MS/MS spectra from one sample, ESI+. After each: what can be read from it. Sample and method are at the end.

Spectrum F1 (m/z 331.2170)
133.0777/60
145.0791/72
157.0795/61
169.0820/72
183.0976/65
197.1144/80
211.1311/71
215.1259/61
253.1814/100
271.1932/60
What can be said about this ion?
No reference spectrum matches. No confident formula. RT 349 s.

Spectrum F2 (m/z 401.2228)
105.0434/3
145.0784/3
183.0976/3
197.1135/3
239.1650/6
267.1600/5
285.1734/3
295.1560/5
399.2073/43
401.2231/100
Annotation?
Tentative composition C26H29N2O2+. RT 329 s.

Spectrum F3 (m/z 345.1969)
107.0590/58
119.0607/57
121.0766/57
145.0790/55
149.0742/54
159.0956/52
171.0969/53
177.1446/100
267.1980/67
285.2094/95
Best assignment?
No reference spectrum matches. No confident formula. By mass alone: 121.0766 C7H9N2+, 119.0607 C7H7N2+. RT 336 s.

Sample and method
Source: Sarcophyton glaucum
MS platform: maXis
Setting: Peleliu
Latitude and longitude as deposited: 6.98 N, 134.22 E
Material: soft coral crude extract
Method: C18 reverse phase, ESI positive, maXis
Extract: dichloromethane-methanol (1:1)
Strain: S. glaucum clade F
Title: Sarcophyton coral samples from Palau
Tags: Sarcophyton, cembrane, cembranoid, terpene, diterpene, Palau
